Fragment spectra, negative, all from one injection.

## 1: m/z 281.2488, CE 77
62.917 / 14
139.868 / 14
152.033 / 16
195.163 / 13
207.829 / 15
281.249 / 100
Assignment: Composition C18H33O2-; not identified further. It comes off at 15.3 min.

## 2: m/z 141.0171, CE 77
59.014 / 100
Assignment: Likely salt cluster ion: C4H6O4Na-. A better scan would help confirm this. It comes off at 15.4 min.

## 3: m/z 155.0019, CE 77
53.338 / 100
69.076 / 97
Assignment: Best ion formula, uncertain: C3H7O5S-. A better scan would help confirm this. It comes off at 15.3 min.

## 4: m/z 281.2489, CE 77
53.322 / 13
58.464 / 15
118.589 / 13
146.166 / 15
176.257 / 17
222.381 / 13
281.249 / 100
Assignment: Composition C18H33O2-; not identified further. A better scan would help confirm this. It comes off at 15.4 min.

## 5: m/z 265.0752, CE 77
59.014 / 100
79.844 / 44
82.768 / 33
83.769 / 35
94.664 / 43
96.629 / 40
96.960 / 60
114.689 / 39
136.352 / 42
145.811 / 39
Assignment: Assigned ions: 96.960 HO4S-, 59.014 C2H3O2-. Composition C10H17O6S-; not identified further. Much of the strong signal is not assigned to this ion. It comes off at 15.5 min.

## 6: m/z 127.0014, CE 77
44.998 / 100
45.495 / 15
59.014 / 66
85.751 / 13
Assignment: Likely salt cluster ion: C3H4O4Na-. It comes off at 15.3 min.

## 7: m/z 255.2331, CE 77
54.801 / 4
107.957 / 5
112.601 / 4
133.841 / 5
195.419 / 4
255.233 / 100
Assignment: Composition C16H31O2-; not identified further. A better scan would help confirm this. It comes off at 15.3 min.

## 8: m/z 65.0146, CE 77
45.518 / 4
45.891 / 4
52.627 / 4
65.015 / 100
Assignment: Best ion formula, uncertain: C3HN2-. A better scan would help confirm this. It comes off at 15.3 min.

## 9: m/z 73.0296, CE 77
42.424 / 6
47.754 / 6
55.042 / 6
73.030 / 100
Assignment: Best ion formula, uncertain: C3H5O2-. A better scan would help confirm this. It comes off at 15.4 min.

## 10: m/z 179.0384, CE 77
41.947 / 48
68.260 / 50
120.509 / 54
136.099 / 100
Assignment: Best ion formula, uncertain: C6H11O4S-. This ion alone may not settle the call. Much of the strong signal is not assigned to this ion. It comes off at 15.4 min.

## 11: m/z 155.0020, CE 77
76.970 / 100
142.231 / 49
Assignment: Composition C3H7O5S-; not identified further. A better scan would help confirm this. It comes off at 15.5 min.
Possible structures for C3H8O5S [M-H]- (probability): methyl 2,2-dihydroxyethanesulfonate, COS(=O)(=O)CC(O)O, p=6%; 2-hydroxypropan-2-yl hydrogen sulfate, CC(C)(O)OS(=O)(=O)O, p=4%; 2,2-dihydroxypropane-1-sulfonic acid, CC(O)(O)CS(=O)(=O)O, p=3%; LLQ, O=S(=O)(O)CC(O)CO, p=3%; other, p=84%

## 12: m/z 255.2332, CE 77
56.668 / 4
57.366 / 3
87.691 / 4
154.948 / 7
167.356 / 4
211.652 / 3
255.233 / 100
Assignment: Composition C16H31O2-; not identified further. A better scan would help confirm this. It comes off at 15.4 min.

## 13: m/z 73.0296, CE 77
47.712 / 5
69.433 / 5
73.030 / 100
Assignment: Best ion formula, uncertain: C3H5O2-. A better scan would help confirm this. It comes off at 15.3 min.

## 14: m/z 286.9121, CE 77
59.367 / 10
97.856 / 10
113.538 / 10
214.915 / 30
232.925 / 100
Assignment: Reads as inorganic or metal-containing ion. A better scan would help confirm this. It comes off at 15.3 min.

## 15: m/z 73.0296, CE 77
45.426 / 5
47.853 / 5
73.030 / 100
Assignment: Composition C3H5O2-; not identified further. A better scan would help confirm this. It comes off at 15.4 min.

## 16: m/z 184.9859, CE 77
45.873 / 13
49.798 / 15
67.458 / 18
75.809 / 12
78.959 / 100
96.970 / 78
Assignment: Fragment formulas: 96.970 H2O4P-, 78.959 O3P-. [M-H]- of C3H7O7P; best candidate, uncertain: 3-phosphoglyceric acid, O=C(O)C(O)COP(=O)(O)O. It comes off at 15.4 min.
Possible structures for C3H7O7P [M-H]- (probability): 3-phosphoglyceric acid, O=C(O)C(O)COP(=O)(O)O, p=59%; 2-phosphoglyceric acid, O=C(O)C(CO)OP(=O)(O)O, p=22%; phosphono 2,3-dihydroxypropanoate, O=C(OP(=O)(O)O)C(O)CO, p=3%; other, p=16%

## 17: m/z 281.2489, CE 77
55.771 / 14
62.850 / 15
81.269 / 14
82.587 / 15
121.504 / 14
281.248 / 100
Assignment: Best ion formula, uncertain: C18H33O2-. A better scan would help confirm this. It comes off at 15.4 min.

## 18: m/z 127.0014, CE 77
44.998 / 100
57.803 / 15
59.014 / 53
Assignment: Likely salt cluster ion: C3H4O4Na-. It comes off at 15.4 min.

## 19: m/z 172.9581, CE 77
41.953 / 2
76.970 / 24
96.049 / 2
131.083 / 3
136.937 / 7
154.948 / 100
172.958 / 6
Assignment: Mass differences fit H2O to 154.948. Best ion formula, uncertain: C2H5O5S2-. A better scan would help confirm this. It comes off at 15.3 min.

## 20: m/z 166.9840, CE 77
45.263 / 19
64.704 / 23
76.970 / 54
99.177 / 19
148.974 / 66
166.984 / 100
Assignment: Reads as inorganic or metal-containing ion. It comes off at 15.3 min.

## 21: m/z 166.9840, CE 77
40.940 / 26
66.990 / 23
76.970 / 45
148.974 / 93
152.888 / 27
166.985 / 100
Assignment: Reads as inorganic or metal-containing ion. It comes off at 15.4 min.

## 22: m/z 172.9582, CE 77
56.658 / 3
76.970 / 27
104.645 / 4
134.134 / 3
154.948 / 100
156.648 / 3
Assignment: Mass differences fit H2O to 154.948. Best ion formula, uncertain: C2H5O5S2-. A better scan would help confirm this. It comes off at 15.5 min.

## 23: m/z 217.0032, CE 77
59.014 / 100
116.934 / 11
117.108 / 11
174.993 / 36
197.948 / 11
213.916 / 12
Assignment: Mass differences fit C2H2O to 174.993. Ranked ion formulas (unconfirmed): C5H5N4O4S-, score 0.14; C4H11O6P2-, score 0.13. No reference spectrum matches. It comes off at 15.3 min.

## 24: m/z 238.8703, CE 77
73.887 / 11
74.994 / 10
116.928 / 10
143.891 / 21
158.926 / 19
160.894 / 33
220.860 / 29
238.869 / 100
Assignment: Reads as inorganic or metal-containing ion. It comes off at 15.4 min.

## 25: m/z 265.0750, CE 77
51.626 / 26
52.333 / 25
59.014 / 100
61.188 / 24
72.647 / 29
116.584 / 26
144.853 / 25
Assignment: Composition C10H17O6S-; not identified further. A better scan would help confirm this. Much of the strong signal is not assigned to this ion. It comes off at 15.3 min.

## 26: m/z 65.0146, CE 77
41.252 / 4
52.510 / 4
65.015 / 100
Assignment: Best ion formula, uncertain: C3HN2-. A better scan would help confirm this. It comes off at 15.4 min.

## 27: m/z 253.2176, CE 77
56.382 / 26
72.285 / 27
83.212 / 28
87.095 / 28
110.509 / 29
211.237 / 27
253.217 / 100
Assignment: Composition C16H29O2-; not identified further. A better scan would help confirm this. Much of the strong signal is not assigned to this ion. The spectrum may be mixed. It comes off at 15.4 min.

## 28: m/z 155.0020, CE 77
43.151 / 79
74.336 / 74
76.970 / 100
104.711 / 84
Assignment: Composition C3H7O5S-; not identified further. A better scan would help confirm this. It comes off at 15.4 min.

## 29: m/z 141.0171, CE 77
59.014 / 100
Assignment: Likely salt cluster ion: C4H6O4Na-. A better scan would help confirm this. It comes off at 15.4 min.

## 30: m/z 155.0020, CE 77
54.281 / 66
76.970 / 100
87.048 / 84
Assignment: Best ion formula, uncertain: C3H7O5S-. A better scan would help confirm this. It comes off at 15.4 min.

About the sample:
Mass spectrometer: Thermo Orbitrap Exploris 240
Preparation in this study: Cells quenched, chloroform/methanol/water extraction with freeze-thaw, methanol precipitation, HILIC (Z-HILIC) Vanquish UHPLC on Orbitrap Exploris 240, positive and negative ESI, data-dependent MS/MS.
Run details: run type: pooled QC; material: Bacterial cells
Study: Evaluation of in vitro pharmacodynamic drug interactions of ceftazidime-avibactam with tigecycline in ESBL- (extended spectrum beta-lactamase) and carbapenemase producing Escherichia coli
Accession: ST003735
